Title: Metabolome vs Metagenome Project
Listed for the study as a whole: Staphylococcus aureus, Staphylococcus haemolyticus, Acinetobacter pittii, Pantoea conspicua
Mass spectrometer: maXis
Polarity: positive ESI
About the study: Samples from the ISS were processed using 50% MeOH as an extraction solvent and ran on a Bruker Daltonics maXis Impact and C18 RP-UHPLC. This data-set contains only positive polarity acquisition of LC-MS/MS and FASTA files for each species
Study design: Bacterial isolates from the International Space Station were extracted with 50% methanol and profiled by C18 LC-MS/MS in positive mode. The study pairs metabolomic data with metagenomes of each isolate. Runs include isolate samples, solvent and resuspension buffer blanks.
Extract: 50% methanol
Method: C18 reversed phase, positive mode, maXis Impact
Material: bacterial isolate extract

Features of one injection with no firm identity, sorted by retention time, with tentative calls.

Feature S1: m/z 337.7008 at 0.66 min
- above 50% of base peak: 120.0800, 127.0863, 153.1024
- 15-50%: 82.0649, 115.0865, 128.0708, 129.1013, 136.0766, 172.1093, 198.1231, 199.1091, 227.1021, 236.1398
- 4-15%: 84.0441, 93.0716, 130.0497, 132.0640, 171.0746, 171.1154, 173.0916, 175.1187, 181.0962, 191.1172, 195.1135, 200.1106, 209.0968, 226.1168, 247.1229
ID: Low-mass fragments fit 130.0497 C5H8NO3+, 128.0708 C6H10NO2+, 120.0800 C8H10N+, 115.0865 C5H11N2O+, 84.0441 C4H6NO+, 82.0649 C5H8N+. Commonly read as 120.0800 (phenylalanine immonium), though other structures fit.

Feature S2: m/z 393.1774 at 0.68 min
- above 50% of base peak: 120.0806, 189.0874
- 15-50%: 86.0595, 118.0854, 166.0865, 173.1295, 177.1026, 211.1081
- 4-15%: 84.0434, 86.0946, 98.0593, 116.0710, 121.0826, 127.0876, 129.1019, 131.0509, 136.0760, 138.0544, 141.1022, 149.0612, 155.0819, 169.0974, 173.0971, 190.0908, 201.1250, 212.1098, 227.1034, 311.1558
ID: Likely formula C18H24N4O6 ([M+H]+, ion C18H25N4O6+). Confidence 0.78.
Fragment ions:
m/z 227.1034 C10H15N2O4+ (C8H10N2O2 lost)
m/z 211.1081 C10H15N2O3+ (C8H10N2O3 lost)
m/z 189.0874 C7H13N2O4+
m/z 177.1026 C10H13N2O+
m/z 169.0974 C8H13N2O2+
m/z 166.0865 C9H12NO2+
m/z 155.0819 C7H11N2O2+
m/z 141.1022 C7H13N2O+
m/z 138.0544 C7H8NO2+
m/z 136.0760 C8H10NO+
m/z 129.1019 C6H13N2O+
m/z 120.0806 C8H10N+
m/z 118.0854 C5H12NO2+
m/z 116.0710 C5H10NO2+
m/z 98.0593 C5H8NO+
m/z 86.0595 C4H8NO+
m/z 84.0434 C4H6NO+

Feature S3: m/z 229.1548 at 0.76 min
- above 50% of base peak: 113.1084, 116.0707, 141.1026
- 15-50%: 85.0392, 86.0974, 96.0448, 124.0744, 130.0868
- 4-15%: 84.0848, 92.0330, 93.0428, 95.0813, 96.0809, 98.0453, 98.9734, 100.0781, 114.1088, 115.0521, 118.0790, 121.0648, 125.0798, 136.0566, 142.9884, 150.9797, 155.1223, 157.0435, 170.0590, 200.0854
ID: Tentative composition C11H21N2O3+. Class: Carboxylic acids and derivatives. Confidence 0.63.
Fragment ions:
m/z 141.1026 C7H13N2O+ (C4H8O2 lost)
m/z 130.0868 C6H12NO2+ (C5H9NO lost)
m/z 121.0648 C8H9O+ (C3H12N2O2 lost)
m/z 116.0707 C5H10NO2+ (C6H11NO lost)
m/z 96.0809 C6H10N+ (C5H11NO3 lost)
m/z 96.0448 C5H6NO+ (C6H15NO2 lost)
m/z 85.0392 C3H5N2O+ (C8H16O2 lost)

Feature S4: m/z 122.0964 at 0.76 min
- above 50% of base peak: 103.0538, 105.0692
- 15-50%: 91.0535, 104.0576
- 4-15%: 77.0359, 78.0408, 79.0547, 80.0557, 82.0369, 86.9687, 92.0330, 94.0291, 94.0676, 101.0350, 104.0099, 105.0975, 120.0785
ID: The ion is C8H12N+. Much of the strong signal is not assigned to this ion.

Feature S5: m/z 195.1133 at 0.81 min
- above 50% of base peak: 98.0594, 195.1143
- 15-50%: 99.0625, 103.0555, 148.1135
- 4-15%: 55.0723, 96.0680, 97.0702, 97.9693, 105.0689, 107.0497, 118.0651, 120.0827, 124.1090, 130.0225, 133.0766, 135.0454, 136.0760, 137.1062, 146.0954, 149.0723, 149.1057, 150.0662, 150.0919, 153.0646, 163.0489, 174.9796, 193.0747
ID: The ion at 98.0594 would be the monomer if this is a proton-bound dimer. Neutral losses: CH3NO to 150.0919. Candidate ion formulas, none certain: C10H15N2O2+ 0.77. If right, neutral C10H14N2O2, [M+H]+. Under C10H15N2O2+: peaks explained: 150.0919 C9H12NO+, 137.1062 C8H13N2+, 136.0760 C8H10NO+, 133.0766 C8H9N2+, 118.0651 C8H8N+, 107.0497 C7H7O+, 105.0689 C8H9+, 98.0594 C5H8NO+.

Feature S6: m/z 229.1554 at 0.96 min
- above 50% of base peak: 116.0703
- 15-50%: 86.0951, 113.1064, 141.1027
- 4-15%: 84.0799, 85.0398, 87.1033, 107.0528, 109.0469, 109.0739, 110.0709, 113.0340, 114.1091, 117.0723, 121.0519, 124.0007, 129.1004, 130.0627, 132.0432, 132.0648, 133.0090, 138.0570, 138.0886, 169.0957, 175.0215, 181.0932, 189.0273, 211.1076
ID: Likely formula C11H20N2O3 ([M+H]+, ion C11H21N2O3+). Class: Carboxylic acids and derivatives. Confidence 0.74.
Fragment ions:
m/z 141.1027 C7H13N2O+ (C4H8O2 lost)
m/z 132.0648 C5H10NO3+ (C6H11N lost)
m/z 116.0703 C5H10NO2+ (C6H11NO lost)
m/z 113.1064 C6H13N2+ (C5H8O3 lost)
m/z 113.0340 C4H5N2O2+ (C7H16O lost)
m/z 85.0398 C3H5N2O+ (C8H16O2 lost)
m/z 84.0799 C5H10N+ (C6H11NO3 lost)

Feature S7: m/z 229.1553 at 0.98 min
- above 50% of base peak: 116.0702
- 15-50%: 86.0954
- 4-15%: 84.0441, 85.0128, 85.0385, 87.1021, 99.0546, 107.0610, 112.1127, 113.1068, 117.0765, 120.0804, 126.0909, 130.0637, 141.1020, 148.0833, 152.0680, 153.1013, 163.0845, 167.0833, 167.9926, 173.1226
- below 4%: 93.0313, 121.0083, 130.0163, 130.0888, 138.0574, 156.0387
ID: Likely formula C11H20N2O3 ([M+H]+, ion C11H21N2O3+). Confidence 0.79.
Structure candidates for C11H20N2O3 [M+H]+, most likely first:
H-Ile-Pro-OH, CCC(C)C(N)C(=O)N1CCCC1C(=O)O: 0.14
other: 0.86
Fragment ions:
m/z 153.1013 C8H13N2O+ (C3H8O2 lost)
m/z 141.1020 C7H13N2O+ (C4H8O2 lost)
m/z 126.0909 C7H12NO+ (C4H9NO2 lost)
m/z 120.0804 C8H10N+ (C3H11NO3 lost)
m/z 116.0702 C5H10NO2+ (C6H11NO lost)
m/z 113.1068 C6H13N2+ (C5H8O3 lost)
m/z 112.1127 C7H14N+ (C4H7NO3 lost)
m/z 107.0610 C6H7N2+ (C5H14O3 lost)
m/z 99.0546 C4H7N2O+ (C7H14O2 lost)
m/z 86.0954 C5H12N+ (C6H9NO3 lost)
m/z 84.0441 C4H6NO+ (C7H15NO2 lost)

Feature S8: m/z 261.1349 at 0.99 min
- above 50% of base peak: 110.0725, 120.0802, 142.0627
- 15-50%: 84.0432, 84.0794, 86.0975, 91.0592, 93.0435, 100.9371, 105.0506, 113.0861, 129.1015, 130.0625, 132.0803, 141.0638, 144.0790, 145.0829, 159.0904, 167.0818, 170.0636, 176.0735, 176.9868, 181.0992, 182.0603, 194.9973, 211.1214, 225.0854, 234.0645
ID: Low-mass fragments fit 132.0803 C9H10N+, 120.0802 C8H10N+. Commonly read as 120.0802 (phenylalanine immonium), though other structures fit.
